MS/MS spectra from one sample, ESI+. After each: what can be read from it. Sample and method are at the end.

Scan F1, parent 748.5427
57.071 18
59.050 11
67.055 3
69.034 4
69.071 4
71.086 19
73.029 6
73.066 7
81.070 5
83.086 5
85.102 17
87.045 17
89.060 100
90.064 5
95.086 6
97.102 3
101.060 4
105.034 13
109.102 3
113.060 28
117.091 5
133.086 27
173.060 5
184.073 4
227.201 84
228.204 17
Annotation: By mass alone: 113.060 C6H9O2+, 95.086 C7H11+, 89.060 C4H9O2+, 87.045 C4H7O2+, 85.102 C6H13+, 73.066 C4H9O+, 73.029 C3H5O2+, 71.086 C5H11+, 59.050 C3H7O+, 57.071 C4H9+. tR 27.8 min.

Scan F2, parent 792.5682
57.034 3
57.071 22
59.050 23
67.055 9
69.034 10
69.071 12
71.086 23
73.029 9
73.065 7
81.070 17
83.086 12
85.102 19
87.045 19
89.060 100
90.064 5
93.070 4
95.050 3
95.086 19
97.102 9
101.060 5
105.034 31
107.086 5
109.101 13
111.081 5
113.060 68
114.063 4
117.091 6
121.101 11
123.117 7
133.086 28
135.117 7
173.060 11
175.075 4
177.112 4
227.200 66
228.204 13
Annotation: By mass alone: 135.117 C10H15+, 123.117 C9H15+, 121.101 C9H13+, 113.060 C6H9O2+, 109.101 C8H13+, 101.060 C5H9O2+, 97.102 C7H13+, 95.086 C7H11+, 89.060 C4H9O2+, 87.045 C4H7O2+, 85.102 C6H13+, 83.086 C6H11+, 81.070 C6H9+, 73.065 C4H9O+, 73.029 C3H5O2+, 71.086 C5H11+, 69.071 C5H9+, 69.034 C4H5O+, 67.055 C5H7+, 59.050 C3H7O+, 57.071 C4H9+. tR 27.8 min.

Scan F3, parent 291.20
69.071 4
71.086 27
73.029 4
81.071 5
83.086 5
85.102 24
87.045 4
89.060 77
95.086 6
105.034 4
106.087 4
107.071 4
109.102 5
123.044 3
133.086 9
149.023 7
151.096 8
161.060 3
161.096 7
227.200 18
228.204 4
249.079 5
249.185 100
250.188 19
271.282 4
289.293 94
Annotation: By mass alone: 89.060 C4H9O2+, 85.102 C6H13+, 81.071 C6H9+, 71.086 C5H11+. tR 28.0 min.

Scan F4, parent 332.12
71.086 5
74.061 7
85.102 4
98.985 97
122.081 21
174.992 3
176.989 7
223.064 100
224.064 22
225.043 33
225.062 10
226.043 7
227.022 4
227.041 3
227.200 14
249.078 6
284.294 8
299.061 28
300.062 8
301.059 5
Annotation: Reads as siloxane background ion. Estimated probability 0.95. tR 27.9 min.

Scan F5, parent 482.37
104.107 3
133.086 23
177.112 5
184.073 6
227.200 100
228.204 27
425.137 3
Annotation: Not annotated. tR 27.9 min.

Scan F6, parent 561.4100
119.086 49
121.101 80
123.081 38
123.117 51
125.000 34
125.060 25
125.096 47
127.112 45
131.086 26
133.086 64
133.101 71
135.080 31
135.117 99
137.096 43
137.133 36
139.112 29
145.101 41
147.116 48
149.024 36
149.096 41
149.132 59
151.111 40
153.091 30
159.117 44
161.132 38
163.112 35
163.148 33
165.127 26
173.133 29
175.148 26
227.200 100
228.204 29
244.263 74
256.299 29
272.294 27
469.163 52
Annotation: By mass alone: 173.133 C13H17+, 149.132 C11H17+, 145.101 C11H13+, 137.133 C10H17+, 135.117 C10H15+, 131.086 C10H11+, 125.096 C8H13O+, 125.060 C7H9O2+, 123.117 C9H15+, 123.081 C8H11O+, 121.101 C9H13+, 119.086 C9H11+. tR 27.7 min.

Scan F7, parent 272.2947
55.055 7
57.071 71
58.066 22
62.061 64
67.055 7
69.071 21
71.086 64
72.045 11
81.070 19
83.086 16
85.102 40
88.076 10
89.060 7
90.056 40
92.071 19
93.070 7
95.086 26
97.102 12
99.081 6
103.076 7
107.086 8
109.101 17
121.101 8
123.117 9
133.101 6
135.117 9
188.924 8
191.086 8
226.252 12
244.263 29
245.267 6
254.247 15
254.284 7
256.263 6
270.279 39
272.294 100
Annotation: By mass alone: 88.076 C4H10NO+, 85.102 C6H13+, 72.045 C3H6NO+, 71.086 C5H11+, 69.071 C5H9+, 67.055 C5H7+, 62.061 C2H8NO+, 58.066 C3H8N+, 57.071 C4H9+, 55.055 C4H7+. tR 27.7 min.

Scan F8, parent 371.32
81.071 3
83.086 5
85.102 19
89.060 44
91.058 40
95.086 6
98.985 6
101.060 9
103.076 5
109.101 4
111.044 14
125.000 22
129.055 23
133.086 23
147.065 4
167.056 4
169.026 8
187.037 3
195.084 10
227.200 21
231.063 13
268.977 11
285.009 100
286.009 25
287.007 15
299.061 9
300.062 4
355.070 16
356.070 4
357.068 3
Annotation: Reads as siloxane background ion. Estimated probability 0.95. tR 28.0 min.

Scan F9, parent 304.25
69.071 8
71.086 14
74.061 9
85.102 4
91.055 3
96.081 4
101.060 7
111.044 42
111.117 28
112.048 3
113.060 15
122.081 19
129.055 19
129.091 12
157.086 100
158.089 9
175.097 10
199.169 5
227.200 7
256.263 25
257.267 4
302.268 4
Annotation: By mass alone: 122.081 C4H12NO3+, 111.117 C8H15+, 101.060 C5H9O2+, 74.061 C3H8NO+, 71.086 C5H11+, 69.071 C5H9+. tR 28.0 min.

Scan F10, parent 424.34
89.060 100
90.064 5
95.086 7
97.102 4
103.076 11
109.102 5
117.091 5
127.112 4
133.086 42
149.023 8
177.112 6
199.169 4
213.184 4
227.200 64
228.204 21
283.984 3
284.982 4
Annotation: By mass alone: 109.102 C8H13+, 103.076 C5H11O2+, 95.086 C7H11+, 89.060 C4H9O2+. tR 28.0 min.

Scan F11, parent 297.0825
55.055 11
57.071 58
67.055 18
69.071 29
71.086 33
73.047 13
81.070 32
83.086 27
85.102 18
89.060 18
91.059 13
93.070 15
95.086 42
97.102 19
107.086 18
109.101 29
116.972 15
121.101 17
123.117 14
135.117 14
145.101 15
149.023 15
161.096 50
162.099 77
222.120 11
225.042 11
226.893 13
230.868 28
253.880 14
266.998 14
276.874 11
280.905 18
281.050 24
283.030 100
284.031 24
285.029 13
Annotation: By mass alone: 95.086 C7H11+, 93.070 C7H9+, 89.060 C4H9O2+, 85.102 C6H13+, 83.086 C6H11+, 81.070 C6H9+, 71.086 C5H11+, 69.071 C5H9+, 67.055 C5H7+, 57.071 C4H9+, 55.055 C4H7+. tR 28.0 min.

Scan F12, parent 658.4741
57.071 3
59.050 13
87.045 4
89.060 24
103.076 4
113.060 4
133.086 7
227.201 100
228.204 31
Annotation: By mass alone: 89.060 C4H9O2+, 59.050 C3H7O+. tR 27.8 min.

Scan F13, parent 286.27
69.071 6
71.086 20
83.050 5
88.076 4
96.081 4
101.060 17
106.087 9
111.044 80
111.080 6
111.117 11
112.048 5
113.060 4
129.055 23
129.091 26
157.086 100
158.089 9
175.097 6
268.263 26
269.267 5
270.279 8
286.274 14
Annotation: By mass alone: 83.050 C5H7O+, 71.086 C5H11+, 69.071 C5H9+. tR 27.9 min.

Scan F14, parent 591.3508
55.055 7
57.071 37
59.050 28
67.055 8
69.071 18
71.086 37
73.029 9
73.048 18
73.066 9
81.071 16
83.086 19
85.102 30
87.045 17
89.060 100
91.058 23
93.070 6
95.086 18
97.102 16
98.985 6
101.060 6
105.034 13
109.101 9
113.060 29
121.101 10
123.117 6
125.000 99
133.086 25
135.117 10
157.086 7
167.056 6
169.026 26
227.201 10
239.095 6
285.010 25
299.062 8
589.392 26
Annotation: By mass alone: 135.117 C10H15+, 123.117 C9H15+, 121.101 C9H13+, 113.060 C6H9O2+, 109.101 C8H13+, 101.060 C5H9O2+, 97.102 C7H13+, 95.086 C7H11+, 93.070 C7H9+, 89.060 C4H9O2+, 87.045 C4H7O2+, 85.102 C6H13+, 83.086 C6H11+, 81.071 C6H9+, 73.066 C4H9O+, 73.029 C3H5O2+, 71.086 C5H11+, 69.071 C5H9+, 67.055 C5H7+, 59.050 C3H7O+, 57.071 C4H9+, 55.055 C4H7+. tR 28.0 min.

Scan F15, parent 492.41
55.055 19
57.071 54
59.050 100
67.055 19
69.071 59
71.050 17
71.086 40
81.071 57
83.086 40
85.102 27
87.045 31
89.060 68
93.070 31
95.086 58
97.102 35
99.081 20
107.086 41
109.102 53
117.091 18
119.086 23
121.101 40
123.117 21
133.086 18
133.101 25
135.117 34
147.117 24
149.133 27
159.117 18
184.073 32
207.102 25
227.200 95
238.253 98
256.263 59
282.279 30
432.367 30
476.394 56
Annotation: By mass alone: 149.133 C11H17+, 135.117 C10H15+, 123.117 C9H15+, 121.101 C9H13+, 119.086 C9H11+, 117.091 C6H13O2+, 109.102 C8H13+, 107.086 C8H11+, 99.081 C6H11O+, 97.102 C7H13+, 95.086 C7H11+, 93.070 C7H9+, 89.060 C4H9O2+, 87.045 C4H7O2+, 85.102 C6H13+, 83.086 C6H11+, 81.071 C6H9+, 71.086 C5H11+, 71.050 C4H7O+, 69.071 C5H9+, 67.055 C5H7+, 59.050 C3H7O+, 57.071 C4H9+, 55.055 C4H7+. tR 27.8 min.

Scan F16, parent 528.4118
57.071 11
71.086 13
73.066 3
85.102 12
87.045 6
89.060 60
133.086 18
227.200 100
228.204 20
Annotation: By mass alone: 89.060 C4H9O2+, 87.045 C4H7O2+, 85.102 C6H13+, 71.086 C5H11+, 57.071 C4H9+. tR 27.9 min.

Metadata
Organism or sample type: Theonella swinhoei
Mass spectrometer: Q Exactive
Preparation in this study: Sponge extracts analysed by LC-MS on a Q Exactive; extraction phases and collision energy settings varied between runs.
Title: Theonella swinhoei (white chemotype)
